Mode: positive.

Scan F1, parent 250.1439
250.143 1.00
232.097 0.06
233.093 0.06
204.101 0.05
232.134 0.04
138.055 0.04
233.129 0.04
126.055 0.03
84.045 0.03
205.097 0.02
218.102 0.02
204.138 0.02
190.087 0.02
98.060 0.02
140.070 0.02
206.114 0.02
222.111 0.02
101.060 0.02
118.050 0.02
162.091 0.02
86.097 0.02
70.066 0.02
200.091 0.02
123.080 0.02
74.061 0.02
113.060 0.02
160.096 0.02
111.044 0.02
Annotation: Neutral losses: H2O to 232.134, CH2O2 to 204.138, C2H6O to 204.101. Low-mass fragments fit 138.055 C7H8NO2+, 118.050 C4H8NO3+, 113.060 C6H9O2+, 111.044 C6H7O2+, 101.060 C5H9O2+, 98.060 C5H8NO+, 86.097 C5H12N+, 84.045 C4H6NO+, 74.061 C3H8NO+, 70.066 C4H8N+. Commonly read as 86.097 (leucine or isoleucine immonium), 84.045 (glutamate or glutamine fragment), 70.066 (proline immonium), though other structures fit. Elutes at 2.3 min.

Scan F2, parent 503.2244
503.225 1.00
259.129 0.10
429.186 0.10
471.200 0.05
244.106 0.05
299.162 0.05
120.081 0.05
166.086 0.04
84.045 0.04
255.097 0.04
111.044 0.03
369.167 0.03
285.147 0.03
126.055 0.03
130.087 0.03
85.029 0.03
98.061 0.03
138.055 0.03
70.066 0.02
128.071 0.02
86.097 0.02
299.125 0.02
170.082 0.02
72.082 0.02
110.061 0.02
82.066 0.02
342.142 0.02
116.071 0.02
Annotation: Neutral losses: CH4O to 471.200. Low-mass fragments fit 138.055 C7H8NO2+, 130.087 C6H12NO2+, 128.071 C6H10NO2+, 126.055 C6H8NO2+, 120.081 C8H10N+, 116.071 C5H10NO2+, 111.044 C6H7O2+, 110.061 C6H8NO+, 98.061 C5H8NO+, 86.097 C5H12N+, 85.029 C4H5O2+, 84.045 C4H6NO+, 82.066 C5H8N+, 72.082 C4H10N+. Commonly read as 120.081 (phenylalanine immonium), 86.097 (leucine or isoleucine immonium), 84.045 (glutamate or glutamine fragment), though other structures fit. Elutes at 2.3 min.

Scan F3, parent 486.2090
223.108 1.00 C11H15N2O3+
486.211 0.55 C21H32N3O10+ precursor
468.198 0.40 C21H30N3O9+ loss of H2O
163.087 0.15 C9H11N2O+
259.129 0.15 C11H19N2O5+
85.029 0.13 C4H5O2+
238.107 0.13 C12H16NO4+
450.184 0.13
241.118 0.12 C11H17N2O4+
208.084 0.11
418.162 0.11 C20H24N3O7+ loss of CH8O3
222.077 0.10 C11H12NO4+
245.114 0.09 C10H17N2O5+
126.056 0.09 C6H8NO2+
469.205 0.09
224.112 0.08
149.072 0.08 C8H9N2O+
227.103 0.07 C10H15N2O4+
111.045 0.07 C6H7O2+
84.045 0.07 C4H6NO+
152.071 0.06 C8H10NO2+
224.092 0.06 C11H14NO4+
138.055 0.06 C7H8NO2+
87.045 0.06 C4H7O2+
86.061 0.06 C4H8NO+
83.050 0.06 C5H7O+
164.071 0.05 C9H10NO2+
96.045 0.05 C5H6NO+
Annotation: Tentative composition C21H32N3O10+. (p = 0.59). Elutes at 2.1 min.

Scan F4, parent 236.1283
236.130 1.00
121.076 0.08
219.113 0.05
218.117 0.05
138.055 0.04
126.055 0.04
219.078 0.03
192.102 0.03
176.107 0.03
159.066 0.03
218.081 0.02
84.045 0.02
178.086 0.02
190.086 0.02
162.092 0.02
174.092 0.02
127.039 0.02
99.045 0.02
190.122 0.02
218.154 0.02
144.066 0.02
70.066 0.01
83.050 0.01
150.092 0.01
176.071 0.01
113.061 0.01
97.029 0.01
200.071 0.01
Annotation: Composition C13H18NO3+; not identified further. Elutes at 2.4 min.

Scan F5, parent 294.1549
262.129 1.00 C11H20NO6+ loss of CH4O
277.119 0.72
244.118 0.67 C11H18NO5+ loss of CH6O2
84.082 0.65 C5H10N+
276.144 0.53
277.083 0.49
85.029 0.48 C4H5O2+
271.110 0.46
232.095 0.44
138.055 0.44 C7H8NO2+
84.045 0.43 C4H6NO+
168.065 0.40
248.110 0.38
86.061 0.35 C4H8NO+
111.044 0.34 C6H7O2+
101.060 0.33 C5H9O2+
257.113 0.32
144.065 0.32 C6H10NO3+
83.050 0.31 C5H7O+
129.102 0.31
126.055 0.31 C6H8NO2+
72.082 0.31 C4H10N+
249.124 0.30
110.061 0.30 C6H8NO+
235.106 0.29
98.061 0.28 C5H8NO+
116.071 0.28 C5H10NO2+
277.154 0.28
Annotation: C12H24NO7+; most likely C12H23NO7 as [M+H]+. No structure assigned. (p = 0.83). Elutes at 2.2 min.

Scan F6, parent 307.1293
307.130 1.00 C15H19N2O5+ precursor
289.118 0.31
261.123 0.06 C14H17N2O3+ loss of CH2O2
99.044 0.05 C5H7O2+
85.029 0.05 C4H5O2+
130.087 0.05 C6H12NO2+
111.045 0.05 C6H7O2+
84.045 0.05 C4H6NO+
60.045 0.04 C2H6NO+
83.050 0.04 C5H7O+
289.082 0.04
138.055 0.04 C7H8NO2+
271.107 0.04
74.061 0.04 C3H8NO+
126.055 0.04 C6H8NO2+
98.060 0.04 C5H8NO+
111.081 0.04 C7H11O+
276.144 0.04
116.071 0.04 C5H10NO2+
245.129 0.03 C14H17N2O2+ loss of CH2O3
87.045 0.03 C4H7O2+
69.034 0.03 C4H5O+
70.066 0.03 C4H8N+
152.070 0.03 C8H10NO2+
58.066 0.03 C3H8N+
71.050 0.03 C4H7O+
290.105 0.03
113.060 0.03 C6H9O2+
Annotation: Tentative composition C15H19N2O5+. (p = 0.82). Elutes at 2.3 min.

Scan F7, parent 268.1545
268.155 1.00 C14H22NO4+ precursor
249.123 0.05
251.102 0.04
251.139 0.03
223.109 0.03
127.039 0.03 C6H7O3+
250.109 0.03
197.044 0.03
70.066 0.03 C4H8N+
194.118 0.02 C11H16NO2+ loss of C3H6O2
83.050 0.02 C5H7O+
250.145 0.02 C14H20NO3+ loss of H2O
166.086 0.02 C9H12NO2+
152.071 0.02 C8H10NO2+
87.045 0.02 C4H7O2+
110.072 0.02
86.061 0.02 C4H8NO+
99.045 0.02 C5H7O2+
128.071 0.02 C6H10NO2+
124.076 0.02 C7H10NO+
84.045 0.02 C4H6NO+
162.091 0.02 C10H12NO+
222.149 0.02 C13H20NO2+ loss of CH2O2
111.044 0.02 C6H7O2+
180.102 0.02 C10H14NO2+ loss of C4H8O2
163.075 0.02 C10H11O2+
126.055 0.02 C6H8NO2+
84.082 0.02 C5H10N+
Annotation: Tentative composition C14H22NO4+. (p = 0.64). Elutes at 2.3 min.

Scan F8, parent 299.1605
299.160 1.00 C14H23N2O5+ precursor
252.110 0.12
253.118 0.12
225.123 0.11
284.137 0.09 C13H20N2O5+•
239.139 0.07 C12H19N2O3+ loss of C2H4O2
156.102 0.07 C8H14NO2+
224.115 0.06
281.113 0.05
70.066 0.04 C4H8N+
281.150 0.04 C14H21N2O4+ loss of H2O
138.055 0.03 C7H8NO2+
83.050 0.03 C5H7O+
124.076 0.03 C7H10NO+
72.082 0.03 C4H10N+
255.095 0.03
86.097 0.03 C5H12N+
282.096 0.03
138.091 0.03 C8H12NO+
187.108 0.03 C8H15N2O3+
141.102 0.03
180.065 0.03
88.076 0.03 C4H10NO+
60.045 0.02 C2H6NO+
110.060 0.02 C6H8NO+
136.075 0.02 C8H10NO+
140.070 0.02 C7H10NO2+
128.070 0.02 C6H10NO2+
Annotation: Tentative composition C14H23N2O5+. (p = 0.80). Elutes at 2.3 min.

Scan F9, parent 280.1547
280.157 1.00 C15H22NO4+ precursor
263.103 0.12
149.023 0.11 C8H5O3+
120.081 0.10 C8H10N+
263.139 0.06
262.110 0.05
134.096 0.04 C9H12N+
235.109 0.04
262.145 0.04 C15H20NO3+ loss of H2O
70.066 0.03 C4H8N+
111.045 0.03 C6H7O2+
126.056 0.03 C6H8NO2+
195.077 0.03
110.061 0.03 C6H8NO+
234.114 0.03 C13H16NO3+ loss of C2H6O
124.076 0.03 C7H10NO+
84.082 0.02 C5H10N+
220.135 0.02 C13H18NO2+ loss of C2H4O2
261.125 0.02
150.028 0.02
84.045 0.02 C4H6NO+
219.113 0.02
245.094 0.02
178.087 0.02 C10H12NO2+
192.102 0.02 C11H14NO2+ loss of C4H8O2
86.097 0.02 C5H12N+
74.061 0.02 C3H8NO+
69.034 0.02 C4H5O+
Annotation: Composition C15H22NO4+; not identified further. (p = 0.97). Elutes at 2.2 min.

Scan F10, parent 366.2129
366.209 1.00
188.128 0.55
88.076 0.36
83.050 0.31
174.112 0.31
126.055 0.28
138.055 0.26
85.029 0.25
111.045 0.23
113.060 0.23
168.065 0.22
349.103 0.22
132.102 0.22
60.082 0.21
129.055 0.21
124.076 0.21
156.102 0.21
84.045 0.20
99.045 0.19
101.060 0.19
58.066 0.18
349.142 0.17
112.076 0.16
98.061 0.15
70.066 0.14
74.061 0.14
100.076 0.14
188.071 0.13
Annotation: Tentative formulas, best first: C16H32NO8+ (86% of fragment height). Assuming C16H32NO8+: assigned ions: 188.128 C9H18NO3+, 188.071 C11H10NO2+, 174.112 C8H16NO3+, 168.065 C8H10NO3+, 156.102 C8H14NO2+, 129.055 C6H9O3+, 113.060 C6H9O2+, 111.045 C6H7O2+, 101.060 C5H9O2+, 99.045 C5H7O2+, 85.029 C4H5O2+, 83.050 C5H7O+. Elutes at 2.2 min.

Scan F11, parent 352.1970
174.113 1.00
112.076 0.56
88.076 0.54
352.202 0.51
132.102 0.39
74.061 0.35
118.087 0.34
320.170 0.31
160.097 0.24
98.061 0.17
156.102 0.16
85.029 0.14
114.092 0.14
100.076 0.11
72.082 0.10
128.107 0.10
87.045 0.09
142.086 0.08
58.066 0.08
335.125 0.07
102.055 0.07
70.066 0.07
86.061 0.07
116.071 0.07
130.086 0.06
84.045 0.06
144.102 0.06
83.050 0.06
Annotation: Neutral losses: CH4O to 320.170. Tentative formulas, best first: C15H30NO8+ (84% of fragment height). Assuming C15H30NO8+: fragment formulas: 320.170 C14H26NO7+, 174.113 C8H16NO3+, 160.097 C7H14NO3+, 156.102 C8H14NO2+, 87.045 C4H7O2+, 85.029 C4H5O2+, 83.050 C5H7O+. Elutes at 2.1 min.

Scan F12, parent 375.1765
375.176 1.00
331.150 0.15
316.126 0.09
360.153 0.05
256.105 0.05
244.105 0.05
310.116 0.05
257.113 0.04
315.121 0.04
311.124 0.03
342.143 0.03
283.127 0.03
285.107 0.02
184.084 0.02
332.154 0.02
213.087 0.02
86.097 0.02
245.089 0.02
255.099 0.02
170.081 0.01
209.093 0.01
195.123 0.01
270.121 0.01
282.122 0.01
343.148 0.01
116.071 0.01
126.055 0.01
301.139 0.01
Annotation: C16H27N2O8+; most likely C16H26N2O8 as [M+H]+. No structure assigned. Elutes at 2.3 min.

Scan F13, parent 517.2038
517.203 1.00 C22H33N2O12+ precursor
347.145 0.10 C14H23N2O8+
153.055 0.10 C8H9O3+
487.152 0.03
389.134 0.03 C16H23NO10+•
167.070 0.03 C9H11O3+
255.099 0.03 C11H15N2O5+
221.094 0.02 C11H13N2O3+
126.055 0.02 C6H8NO2+
459.163 0.02 C19H27N2O11+ loss of C3H6O
471.159 0.02
425.156 0.02 C19H25N2O9+ loss of C3H8O3
481.185 0.02 C22H29N2O10+ loss of 2 H2O
138.055 0.02 C7H8NO2+
84.045 0.02 C4H6NO+
233.093 0.02 C12H13N2O3+
499.197 0.02
97.029 0.02 C5H5O2+
502.183 0.02 C21H30N2O12+•
449.156 0.02 C21H25N2O9+ loss of CH8O3
111.045 0.02 C6H7O2+
361.139 0.02 C15H23NO9+•
85.029 0.01 C4H5O2+
128.071 0.01 C6H10NO2+
469.146 0.01 C20H25N2O11+ loss of C2H8O
83.050 0.01 C5H7O+
125.060 0.01 C7H9O2+
120.081 0.01 C8H10N+
Annotation: C22H33N2O12+; most likely C22H32N2O12 as [M+H]+. No structure assigned. (p = 0.75). Elutes at 2.2 min.
Structure candidates for C22H32N2O12 [M+H]+, most likely first: COC1=C(NC(CCC(NC2=C(OC)C(=O)CC(O)(CO)C2)C(=O)O)C(=O)O)CC(O)(CO)CC1=O (in silico) (0.12) | other (0.88)

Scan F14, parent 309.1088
309.108 1.00 C14H17N2O6+ precursor
291.098 0.34 C14H15N2O5+ loss of H2O
291.135 0.33
273.087 0.23 C14H13N2O4+ loss of 2 H2O
126.055 0.10 C6H8NO2+
292.120 0.09
83.050 0.09 C5H7O+
247.110 0.08
99.045 0.08 C5H7O2+
84.045 0.08 C4H6NO+
85.029 0.07 C4H5O2+
138.055 0.07 C7H8NO2+
70.066 0.07 C4H8N+
122.072 0.06
263.104 0.06 C13H15N2O4+ loss of CH2O2
265.120 0.06 C13H17N2O4+ loss of CO2
71.050 0.05 C4H7O+
276.145 0.05
110.061 0.05 C6H8NO+
96.045 0.05 C5H6NO+
245.128 0.05
136.076 0.05 C8H10NO+
220.097 0.05 C12H14NO3+ loss of C2H3NO3
292.083 0.05 C14H14NO6+ loss of NH3
246.134 0.05
72.082 0.04 C4H10N+
273.122 0.04
111.045 0.04 C6H7O2+
Annotation: Tentative composition C14H17N2O6+. (p = 0.81). Elutes at 2.4 min.
Structure candidates for C14H16N2O6 [M+H]+, most likely first: COc1c2n(cc(C(=O)O)c1=O)CC1OCCC(C)N1C2=O (0.15) | other (0.85)

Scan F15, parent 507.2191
507.219 1.00 C21H35N2O12+ precursor
361.160 0.63
269.113 0.10
347.144 0.07
362.163 0.05
328.126 0.05
126.055 0.04 C6H8NO2+
293.112 0.04
315.120 0.03 C13H19N2O7+
110.061 0.03 C6H8NO+
346.138 0.03
138.056 0.03 C7H8NO2+
84.045 0.02
296.102 0.02
75.045 0.02
415.173 0.02
111.045 0.02
152.071 0.02
297.109 0.02
Annotation: Tentative composition C21H35N2O12+. (p = 0.88). Elutes at 2.1 min.

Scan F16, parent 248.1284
248.129 1.00 C14H18NO3+ precursor
231.112 0.04
86.097 0.04 C5H12N+
202.123 0.03 C13H16NO+ loss of CH2O2
102.055 0.03 C4H8NO2+
230.121 0.03
128.071 0.03 C6H10NO2+
170.082 0.03 C8H12NO3+ loss of C6H6
84.045 0.03 C4H6NO+
224.927 0.03
88.040 0.03 C3H6NO2+
126.055 0.03 C6H8NO2+
97.029 0.03 C5H5O2+
85.029 0.02 C4H5O2+
139.076 0.02 C8H11O2+
83.050 0.02 C5H7O+
198.113 0.02 C10H16NO3+ loss of C4H2
156.066 0.02 C7H10NO3+ loss of C7H8
111.045 0.02 C6H7O2+
102.092 0.02 C5H12NO+
70.066 0.02 C4H8N+
127.039 0.02 C6H7O3+
116.071 0.02 C5H10NO2+
98.061 0.02 C5H8NO+
120.081 0.02 C8H10N+
142.050 0.02 C6H8NO3+
181.086 0.02 C10H13O3+ loss of C4H5N
99.045 0.02 C5H7O2+
Annotation: C14H18NO3+; most likely C14H17NO3 as [M+H]+. No structure assigned. (p = 0.82). Elutes at 2.2 min.

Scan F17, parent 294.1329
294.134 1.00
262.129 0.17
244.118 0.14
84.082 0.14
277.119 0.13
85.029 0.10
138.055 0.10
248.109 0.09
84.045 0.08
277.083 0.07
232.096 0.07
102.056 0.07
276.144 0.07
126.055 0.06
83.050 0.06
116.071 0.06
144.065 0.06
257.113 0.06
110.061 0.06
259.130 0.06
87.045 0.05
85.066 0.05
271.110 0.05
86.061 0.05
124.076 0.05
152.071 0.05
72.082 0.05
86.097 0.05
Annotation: Low-mass fragments fit 152.071 C8H10NO2+, 144.065 C6H10NO3+, 138.055 C7H8NO2+, 126.055 C6H8NO2+, 124.076 C7H10NO+, 116.071 C5H10NO2+, 110.061 C6H8NO+, 102.056 C4H8NO2+, 87.045 C4H7O2+, 86.097 C5H12N+, 86.061 C4H8NO+, 85.066 C5H9O+, 85.029 C4H5O2+, 84.082 C5H10N+, 84.045 C4H6NO+, 83.050 C5H7O+. Commonly read as 86.097 (leucine or isoleucine immonium), 84.082 (lysine or pipecolate immonium), 84.045 (glutamate or glutamine fragment), though other structures fit. Elutes at 2.2 min.

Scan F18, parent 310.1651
310.166 1.00 C16H24NO5+ precursor
86.097 0.25 C5H12N+
293.114 0.14
136.076 0.10 C8H10NO+
120.081 0.08 C8H10N+
291.135 0.08
102.055 0.07 C4H8NO2+
278.124 0.07
70.066 0.07 C4H8N+
265.118 0.06
84.045 0.05 C4H6NO+
85.029 0.04 C4H5O2+
84.081 0.04 C5H10N+
110.060 0.04 C6H8NO+
293.150 0.04
247.107 0.04
292.123 0.04
275.103 0.04
83.050 0.03 C5H7O+
60.045 0.03 C2H6NO+
122.060 0.03 C7H8NO+
111.045 0.03 C6H7O2+
127.039 0.03 C6H7O3+
152.071 0.03 C8H10NO2+
180.102 0.03 C10H14NO2+
112.076 0.03 C6H10NO+
99.045 0.03 C5H7O2+
251.104 0.03
Annotation: Tentative composition C16H24NO5+. This ion alone may not settle the call. (p = 0.87). Elutes at 2.2 min.

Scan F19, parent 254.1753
254.175 1.00 C14H24NO3+ precursor
236.091 0.05
237.122 0.03
124.076 0.03 C7H10NO+
236.126 0.03
70.066 0.03 C4H8N+
110.061 0.03 C6H8NO+
136.075 0.02 C8H10NO+
83.050 0.02 C5H7O+
194.117 0.02 C11H16NO2+ loss of C3H8O
152.071 0.02 C8H10NO2+
209.129 0.02
237.089 0.02
235.144 0.02
135.044 0.02 C8H7O2+
84.045 0.02 C4H6NO+
235.108 0.02
109.065 0.02 C7H9O+
111.044 0.02 C6H7O2+
112.076 0.02 C6H10NO+
166.086 0.02 C9H12NO2+ loss of C5H12O
127.087 0.02
209.093 0.01
208.097 0.01
87.045 0.01 C4H7O2+
84.081 0.01 C5H10N+
194.081 0.01
69.035 0.01 C4H5O+
Annotation: Tentative composition C14H24NO3+. (p = 0.54). Elutes at 2.3 min.

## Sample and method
Source given for the study: environmental samples
Method: laboratory 12
Material: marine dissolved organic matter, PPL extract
Extract: PPL solid-phase extraction
Title: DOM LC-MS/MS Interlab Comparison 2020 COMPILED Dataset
